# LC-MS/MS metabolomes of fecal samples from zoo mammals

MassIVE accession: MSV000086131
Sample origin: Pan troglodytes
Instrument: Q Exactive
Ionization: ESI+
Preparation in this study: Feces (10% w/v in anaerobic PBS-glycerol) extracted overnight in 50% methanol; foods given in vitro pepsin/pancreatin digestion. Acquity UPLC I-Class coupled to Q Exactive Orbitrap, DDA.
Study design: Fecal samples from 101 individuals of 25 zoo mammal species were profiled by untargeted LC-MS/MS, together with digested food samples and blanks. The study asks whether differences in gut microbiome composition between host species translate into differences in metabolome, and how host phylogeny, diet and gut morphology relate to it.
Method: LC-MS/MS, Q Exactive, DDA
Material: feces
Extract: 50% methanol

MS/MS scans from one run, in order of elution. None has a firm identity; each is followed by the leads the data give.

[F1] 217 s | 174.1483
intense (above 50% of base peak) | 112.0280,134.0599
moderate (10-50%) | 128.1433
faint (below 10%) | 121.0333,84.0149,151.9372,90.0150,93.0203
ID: Composition C9H20NO2+; not identified further. Some main peaks are unassigned, so the spectrum may be mixed.

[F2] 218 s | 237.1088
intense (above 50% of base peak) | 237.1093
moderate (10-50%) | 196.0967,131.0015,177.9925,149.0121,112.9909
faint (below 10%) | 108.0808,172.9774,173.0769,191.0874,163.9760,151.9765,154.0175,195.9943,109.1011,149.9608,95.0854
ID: Composition C11H18NaO4+; not identified further. Another ion of the same compound would help confirm this. Some main peaks are unassigned, so the spectrum may be mixed.

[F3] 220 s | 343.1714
intense (above 50% of base peak) | 343.1721 [precursor]
moderate (10-50%) | 251.1250 [C12H20NaO4+ loss of C3H8O3],218.0787,115.0365 [C3H8NaO3+],148.0733
faint (below 10%) | 233.1147,162.0550
ID: Ion formula probably C15H28NaO7+. Estimated probability 0.51.

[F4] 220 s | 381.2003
intense (above 50% of base peak) | 289.1543 [C16H21N2O3+ loss of C3H8O3],272.1278 [C16H18NO3+],150.0549 [C8H8NO2+]
moderate (10-50%) | 290.1385 [C16H20NO4+ loss of C3H9NO2],138.0913 [C8H12NO+],244.1328 [C15H18NO2+],307.1653 [C16H23N2O4+ loss of C3H6O2],164.0708 [C9H10NO2+],140.1069 [C8H14NO+],122.0602 [C7H8NO+],230.1176 [C14H16NO2+]
faint (below 10%) | 152.0705 [C8H10NO2+],97.0648 [C6H9O+],262.1436 [C15H20NO3+]
ID: Ion C19H29N2O6+, likely [M+H]+ of C19H28N2O6; structure open. Estimated probability 0.71.

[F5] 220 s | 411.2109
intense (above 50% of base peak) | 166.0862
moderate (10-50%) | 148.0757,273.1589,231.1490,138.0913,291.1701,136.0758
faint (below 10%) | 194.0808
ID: Candidate ion formulas, none certain: C20H31N2O7+, score 0.61. If C20H31N2O7+: main product ions: 291.1701 C16H23N2O3+, 273.1589 C16H21N2O2+, 231.1490 C14H19N2O+, 194.0808 C10H12NO3+, 166.0862 C9H12NO2+, 148.0757 C9H10NO+, 138.0913 C8H12NO+, 136.0758 C8H10NO+. Mass differences fit C6H12O6 to 231.1490.

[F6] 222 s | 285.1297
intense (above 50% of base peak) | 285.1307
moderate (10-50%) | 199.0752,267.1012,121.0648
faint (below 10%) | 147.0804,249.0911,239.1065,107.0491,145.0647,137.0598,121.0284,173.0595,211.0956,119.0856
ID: Reads as calcium adduct ion (CaC12H25N2OS+). Estimated probability 0.51.

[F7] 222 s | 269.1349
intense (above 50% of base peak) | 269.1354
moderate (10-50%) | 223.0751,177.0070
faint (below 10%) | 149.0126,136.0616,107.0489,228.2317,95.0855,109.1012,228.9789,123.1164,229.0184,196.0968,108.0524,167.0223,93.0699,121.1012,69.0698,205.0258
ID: Ion formula probably C12H22NaO5+. The call may need more than this one scan.

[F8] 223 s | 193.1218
intense (above 50% of base peak) | 107.9598,193.1222 [precursor],147.1168 [C11H15+ loss of CH2O2],175.1116 [C12H15O+ loss of H2O]
moderate (10-50%) | 157.1012 [C12H13+ loss of 2 H2O],151.9497,169.9603,128.0193,149.0961 [C10H13O+ loss of C2H4O],133.1010 [C10H13+ loss of C2H4O2],105.0698 [C8H9+ loss of C4H8O2],91.0543 [C7H7+],165.0909 [C10H13O2+ loss of C2H4],119.0854 [C9H11+ loss of C3H6O2],113.0597 [C6H9O2+ loss of C6H8],111.9686,95.0492 [C6H7O+ loss of C6H10O]
faint (below 10%) | 81.0700 [C6H9+],97.0648 [C6H9O+ loss of C6H8O],109.0648 [C7H9O+ loss of C5H8O],165.1272 [C11H17O+ loss of CO],108.9611,133.0649 [C9H9O+ loss of C3H8O],129.0202,69.0699 [C5H9+],99.0802 [C6H11O+ loss of C6H6O],93.0699 [C7H9+],67.0544 [C5H7+],131.0856 [C10H11+ loss of C2H6O2],129.0697 [C10H9+ loss of C2H8O2],162.0679,164.1070,164.9846,149.0595 [C9H9O2+ loss of C3H8]
ID: Composition C12H17O2+; not identified further. Estimated probability 1.00.

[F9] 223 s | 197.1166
intense (above 50% of base peak) | 179.1065 [C11H15O2+ loss of H2O],197.1172 [precursor],113.9637,135.1167 [C10H15+ loss of CH2O3],108.0807
moderate (10-50%) | 107.0855 [C8H11+ loss of C3H6O3],161.0961 [C11H13O+ loss of 2 H2O],131.9742,133.1010 [C10H13+ loss of CH2O2 + H2O],156.0506,133.0343
faint (below 10%) | 114.9656,109.0841,155.9741,72.9370,136.0754,93.0699 [C7H9+],151.1118 [C10H15O+ loss of CH2O2],156.1014,115.9641,137.0960 [C9H13O+ loss of C2H4O2],132.9765,155.0292,154.9905,132.9582,168.1017
ID: Tentatively Loliolide, CC1(C)CC(O)CC2(C)OC(=O)C=C12 (C11H16O3, [M+H]+). Likely class: Benzofurans. Estimated probability 0.70.
Chance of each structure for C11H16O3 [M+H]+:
Loliolide, CC1(C)CC(O)CC2(C)OC(=O)C=C12 (0.70)
8-hydroxy-5,5-dimethyl-4-oxatricyclo[5.2.1.02,6]decan-3-one, CC1(C)OC(=O)C2C3CC(O)C(C3)C21 (0.04)
none of these (0.26)

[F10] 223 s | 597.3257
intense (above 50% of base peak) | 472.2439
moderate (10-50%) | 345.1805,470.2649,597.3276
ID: Candidate ion formulas, none certain: C32H45N4O7+, score 0.27.

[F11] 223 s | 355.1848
intense (above 50% of base peak) | 196.0968 [C10H14NO3+]
moderate (10-50%) | 198.0761 [C9H12NO4+],126.0914 [C7H12NO+],180.0656 [C9H10NO3+],170.1182 [C9H16NO2+],212.0909 [C10H14NO4+],171.1210
faint (below 10%) | 83.0857 [C6H11+],336.1982,170.0811 [C8H12NO3+],237.1593 [C13H21N2O2+],261.1595 [C15H21N2O2+ loss of C2H6O4],112.0758 [C6H10NO+],308.8999
ID: Ion formula probably C17H27N2O6+. Another ion of the same compound would help confirm this. Estimated probability 0.82.

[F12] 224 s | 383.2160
intense (above 50% of base peak) | 240.1227 [C12H18NO4+]
moderate (10-50%) | 208.0967 [C11H14NO3+],164.0705 [C9H10NO2+],258.1333 [C12H20NO5+]
faint (below 10%) | 194.0811 [C10H12NO3+],166.0862 [C9H12NO2+],301.1542 [C17H21N2O3+ loss of C2H10O3],126.0913 [C7H12NO+],176.0705 [C10H10NO2+],148.0754 [C9H10NO+]
ID: Ion formula probably C19H31N2O6+. Estimated probability 0.68.

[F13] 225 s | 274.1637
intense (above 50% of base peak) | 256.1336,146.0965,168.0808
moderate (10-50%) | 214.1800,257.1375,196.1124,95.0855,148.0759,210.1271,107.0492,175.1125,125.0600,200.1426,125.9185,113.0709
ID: Ion formula probably C13H24NO5+. A better scan would help confirm this.

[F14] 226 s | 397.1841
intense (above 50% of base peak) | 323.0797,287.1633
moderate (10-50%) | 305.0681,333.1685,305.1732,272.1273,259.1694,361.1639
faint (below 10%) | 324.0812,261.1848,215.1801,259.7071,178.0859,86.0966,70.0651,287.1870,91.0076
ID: Composition C20H29O8+; not identified further. A better scan would help confirm this.

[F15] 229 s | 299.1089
intense (above 50% of base peak) | 299.1099 [precursor],213.0731 [C8H14NaO5+ loss of C4H6O2]
moderate (10-50%) | 195.0626 [C8H12NaO4+]
faint (below 10%) | 127.0365 [C4H8NaO3+],135.0803 [C9H11O+],263.1064
ID: Likely 3R-[3R-(3R-Hydroxybutyryloxy)-butyryloxy)buteric acid, CC(O)CC(=O)OC(C)CC(=O)OC(C)CC(=O)O (C12H20O7, [M+Na]+). Estimated probability 0.71.
Chance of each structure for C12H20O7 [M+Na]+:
3R-[3R-(3R-Hydroxybutyryloxy)-butyryloxy)buteric acid, CC(O)CC(=O)OC(C)CC(=O)OC(C)CC(=O)O (0.71)
none of these (0.29)

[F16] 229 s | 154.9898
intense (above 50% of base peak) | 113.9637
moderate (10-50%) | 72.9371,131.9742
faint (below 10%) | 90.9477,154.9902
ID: Reads as inorganic or metal-containing ion. Estimated probability 0.80.
